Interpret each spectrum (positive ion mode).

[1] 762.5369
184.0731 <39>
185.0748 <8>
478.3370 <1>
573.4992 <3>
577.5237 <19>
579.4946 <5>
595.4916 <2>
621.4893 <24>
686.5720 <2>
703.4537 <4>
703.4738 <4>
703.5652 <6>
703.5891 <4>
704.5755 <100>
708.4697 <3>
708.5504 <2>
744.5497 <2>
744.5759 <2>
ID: Tentative composition C42H78NNaO7P+. Another ion of the same compound would help confirm this. Retention time: 360 s.

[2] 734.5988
86.0982 <2>
125.0009 <4>
184.0744 <100> "C5H15NO4P+"
185.0773 <41>
186.0787 <20>
732.1976 <9>
ID: C41H85NO7P+; most likely C41H84NO7P as [M+H]+. No structure assigned. Class: Glycerophospholipids. Retention time: 368 s.

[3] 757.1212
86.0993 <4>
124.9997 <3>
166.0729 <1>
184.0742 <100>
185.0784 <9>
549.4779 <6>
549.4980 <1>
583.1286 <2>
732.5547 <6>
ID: Candidate ion formulas, none certain: C32H30NaO20+ (score 0.15, explains 65%). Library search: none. Retention time: 378 s.

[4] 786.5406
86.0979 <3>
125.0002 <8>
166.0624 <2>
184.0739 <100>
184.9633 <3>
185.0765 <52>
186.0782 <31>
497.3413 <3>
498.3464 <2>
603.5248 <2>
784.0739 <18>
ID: Tentative composition C42H78N2O9P+. The selected precursor is its M+1 isotope peak. Retention time: 388 s.

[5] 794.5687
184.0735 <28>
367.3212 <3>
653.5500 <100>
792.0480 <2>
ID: Tentative composition C45H81NO8P+. Retention time: 426 s.

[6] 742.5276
120.9660 <1>
164.0086 <3> "C2H8NNaO4P+"
184.0743 <2>
253.2500 <1>
327.2867 <1>
429.2395 <1> "C20H39NaO6P+"
551.4928 <1>
579.5361 <16>
601.4796 <1>
601.5191 <10> "C37H70NaO4+"
627.5269 <1>
699.4906 <9> "C37H73NaO8P+ loss of C2H5N"
742.5361 <100> "precursor"
ID: Tentatively the lipid PE 34:0 (C39H78NO8P, [M+Na]+). Retention time: 442 s.

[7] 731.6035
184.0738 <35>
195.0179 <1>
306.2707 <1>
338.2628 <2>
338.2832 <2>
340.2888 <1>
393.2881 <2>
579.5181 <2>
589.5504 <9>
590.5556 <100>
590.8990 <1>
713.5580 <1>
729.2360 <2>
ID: Candidate ion formulas, none certain: C41H84N2O6P+ (score 0.25, explains 87%). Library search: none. Retention time: 447 s.

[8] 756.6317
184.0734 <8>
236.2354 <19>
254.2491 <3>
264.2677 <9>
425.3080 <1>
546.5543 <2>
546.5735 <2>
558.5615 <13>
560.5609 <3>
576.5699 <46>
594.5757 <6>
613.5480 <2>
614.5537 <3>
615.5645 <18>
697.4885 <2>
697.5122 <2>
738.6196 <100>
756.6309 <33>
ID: Neutral losses: H2O to 738.6196, C6H12O6 to 576.5699. Formula: undetermined. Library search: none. Retention time: 447 s.

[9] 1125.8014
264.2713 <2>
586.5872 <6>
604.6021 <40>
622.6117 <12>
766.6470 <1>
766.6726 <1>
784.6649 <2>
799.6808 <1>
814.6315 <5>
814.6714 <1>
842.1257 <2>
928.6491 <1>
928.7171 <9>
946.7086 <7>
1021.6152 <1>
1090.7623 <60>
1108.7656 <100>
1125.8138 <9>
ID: Composition C58H113N2O18+; not identified further. Retention time: 451 s.

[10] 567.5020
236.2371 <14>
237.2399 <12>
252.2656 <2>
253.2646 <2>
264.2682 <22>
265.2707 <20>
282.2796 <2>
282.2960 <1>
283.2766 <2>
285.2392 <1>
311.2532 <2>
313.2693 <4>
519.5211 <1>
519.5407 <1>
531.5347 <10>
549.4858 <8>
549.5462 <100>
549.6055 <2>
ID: Composition C35H67O5+; not identified further. Some main peaks are unassigned, so the spectrum may be mixed. Retention time: 452 s.

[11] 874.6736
184.0734 <11> "C5H15NO4P+"
405.2634 <1>
417.3739 <1> "C28H49O2+"
423.2734 <1>
441.2846 <6>
557.3862 <1>
575.5026 <1> "C37H67O4+"
577.5120 <1>
601.5198 <1> "C39H69O4+"
815.6246 <2> "C49H86NO6P+•"
816.6404 <12> "C50H89O6P+•"
874.6699 <100> "precursor"
ID: Tentative composition C52H93NO7P+. A better scan would help confirm this. Retention time: 459 s.

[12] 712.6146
155.1086 <5>
313.2874 <4> "C23H37+"
321.2589 <5> "C24H33+"
339.2891 <30> "C21H39O3+"
369.3495 <7>
411.3307 <5>
413.2939 <6>
415.3141 <4>
425.3398 <4>
439.3420 <100> "C26H47O5+"
453.3501 <5>
467.3753 <90> "C28H51O5+"
495.3987 <4>
523.4720 <87> "C33H63O4+"
537.4829 <15>
565.5136 <5>
677.5490 <41>
695.5684 <28>
ID: Tentative composition C42H82NO7+. Retention time: 478 s.

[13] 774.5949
180.0884 <4>
184.0722 <100> "C9H12O4+•"
185.0757 <8>
313.2664 <3>
633.5819 <81> "C41H77O4+"
ID: Tentative composition C43H85NO8P+. Retention time: 482 s.

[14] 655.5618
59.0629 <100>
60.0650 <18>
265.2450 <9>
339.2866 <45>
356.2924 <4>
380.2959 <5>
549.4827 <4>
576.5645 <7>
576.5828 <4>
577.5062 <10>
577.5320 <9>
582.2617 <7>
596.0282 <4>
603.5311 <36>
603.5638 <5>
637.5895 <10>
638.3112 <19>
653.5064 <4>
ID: Tentative composition C38H75N2O6+. The call may need more than this one scan. Retention time: 485 s.

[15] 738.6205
369.3514 <23> "C27H45+"
370.3533 <4>
439.3149 <6>
439.3452 <10> "C26H47O5+"
465.3244 <4>
465.3651 <8>
467.3659 <2>
549.4666 <3>
549.4890 <4> "C35H65O4+"
563.5378 <2> "C37H71O3+"
577.5188 <7> "C37H69O4+"
580.5463 <6>
623.5024 <3>
639.5865 <2>
678.5220 <4>
703.5855 <3> "C44H79O6+ loss of H2O + NH3"
721.5729 <3>
738.6105 <100>
ID: Tentative composition C44H84NO7+. A better scan would help confirm this. Retention time: 489 s.

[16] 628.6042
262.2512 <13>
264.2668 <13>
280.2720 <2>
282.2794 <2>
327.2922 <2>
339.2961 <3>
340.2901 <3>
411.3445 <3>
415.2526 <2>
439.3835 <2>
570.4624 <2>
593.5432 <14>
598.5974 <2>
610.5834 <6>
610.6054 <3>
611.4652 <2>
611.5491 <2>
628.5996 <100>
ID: Tentative composition C42H78NO2+. A better scan would help confirm this. Retention time: 493 s.

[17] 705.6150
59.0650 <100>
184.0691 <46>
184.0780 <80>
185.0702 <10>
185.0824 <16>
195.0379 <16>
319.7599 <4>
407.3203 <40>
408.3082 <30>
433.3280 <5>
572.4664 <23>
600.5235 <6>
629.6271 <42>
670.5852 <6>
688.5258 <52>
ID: Composition C43H81N2O5+; not identified further. Another ion of the same compound would help confirm this. Retention time: 496 s.

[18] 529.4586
147.0428 <16>
165.0545 <26> "C9H9O3+"
195.0399 <2>
203.1086 <11>
217.0162 <3>
221.1167 <35> "C13H17O3+"
259.1679 <38> "C17H23O2+"
277.1801 <6> "C17H25O3+"
335.1240 <3>
335.2199 <5>
411.0294 <2>
411.0571 <2>
447.3069 <1>
469.0566 <2>
469.0899 <2>
473.3984 <15> "C31H53O3+ loss of C4H8"
473.4313 <2>
529.4619 <100> "precursor"
ID: [M+H]+ of C35H60O3; a weak lead is CCCCCCCCCCCCCCCCCCOC(=O)C=Cc1cc(C(C)(C)C)c(O)c(C(C)(C)C)c1 or something close to it. Retention time: 506 s.
Structure candidates for C35H60O3 [M+H]+, most likely first: CCCCCCCCCCCCCCCCCCOC(=O)C=Cc1cc(C(C)(C)C)c(O)c(C(C)(C)C)c1 0.66; none of these 0.34

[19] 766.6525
155.1038 <1>
184.0737 <2>
465.3588 <2> "C28H49O5+"
467.3740 <33> "C28H51O5+"
493.3878 <46> "C30H53O5+"
495.3938 <1>
551.5070 <1>
577.5170 <32> "C37H69O4+"
579.5247 <1>
580.5461 <1>
580.5736 <1>
581.5509 <1>
625.5367 <1>
706.6168 <1>
749.6329 <1>
764.1966 <1>
764.2214 <1>
766.6536 <100> "precursor"
ID: Tentative composition C46H88NO7+. Retention time: 509 s.

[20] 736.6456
100.1122 <10>
179.0036 <11>
264.2700 <15> "C18H34N+"
265.2726 <19>
282.2815 <14> "C18H36NO+"
339.2897 <8> "C21H39O3+"
369.3533 <27> "C27H45+"
431.2810 <16>
630.6395 <11>
631.6237 <100>
648.6281 <7> "C42H82NO3+ loss of C3H4O3"
649.6311 <38>
692.6037 <7>
701.5526 <11>
701.5808 <21>
719.5627 <13>
719.5972 <11>
736.6513 <45> "precursor"
ID: Tentative composition C45H86NO6+. Retention time: 512 s.

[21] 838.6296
184.0718 <5>
217.0178 <10>
644.5912 <100>
653.5560 <2>
654.6160 <5>
654.6804 <1>
655.6087 <13>
655.6379 <5>
697.6571 <3>
761.5184 <4>
773.5337 <4>
773.5778 <1>
777.1415 <1>
778.6076 <5> "C44H86NNaO6P+ loss of C2H4O2"
779.6111 <48>
780.5841 <1>
791.5425 <1>
820.7021 <4>
ID: Likely the lipid PC 38:1 (C46H90NO8P, [M+Na]+). Another ion of the same compound would help confirm this. Retention time: 514 s.

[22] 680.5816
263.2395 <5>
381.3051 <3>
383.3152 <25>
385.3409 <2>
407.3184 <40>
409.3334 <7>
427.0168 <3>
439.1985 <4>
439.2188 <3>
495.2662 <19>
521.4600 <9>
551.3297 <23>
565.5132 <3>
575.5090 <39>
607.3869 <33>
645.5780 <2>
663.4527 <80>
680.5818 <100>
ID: Composition C41H78NO6+; not identified further. Retention time: 519 s.

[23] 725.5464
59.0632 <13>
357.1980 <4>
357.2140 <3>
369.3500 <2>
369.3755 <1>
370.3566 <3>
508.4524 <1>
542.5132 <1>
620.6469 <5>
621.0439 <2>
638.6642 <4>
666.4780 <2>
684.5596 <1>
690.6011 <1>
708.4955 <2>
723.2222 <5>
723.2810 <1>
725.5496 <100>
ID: Composition C47H74NaO4+; not identified further. Another ion of the same compound would help confirm this. Retention time: 532 s.

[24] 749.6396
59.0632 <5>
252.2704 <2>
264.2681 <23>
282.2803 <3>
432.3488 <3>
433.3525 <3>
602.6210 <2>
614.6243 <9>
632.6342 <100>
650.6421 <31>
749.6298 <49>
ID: Candidate ion formulas, none certain: C45H85N2O6+ (score 0.14, explains 94%). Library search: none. Retention time: 537 s.

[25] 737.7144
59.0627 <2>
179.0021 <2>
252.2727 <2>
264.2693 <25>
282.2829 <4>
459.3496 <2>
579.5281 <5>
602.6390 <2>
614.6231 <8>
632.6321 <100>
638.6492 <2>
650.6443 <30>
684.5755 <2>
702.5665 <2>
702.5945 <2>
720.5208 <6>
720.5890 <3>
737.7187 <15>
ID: Candidate ion formulas, none certain: C46H93N2O4+ (score 0.26, explains 49%). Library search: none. Retention time: 540 s.

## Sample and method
Sample origin: Homo sapiens
Time: about 3 weeks, before tenth ECT
Material: blood plasma
Method: QTOF positive mode
Clinical group: treatment-resistant depression
Treatment: electroconvulsive therapy
Study: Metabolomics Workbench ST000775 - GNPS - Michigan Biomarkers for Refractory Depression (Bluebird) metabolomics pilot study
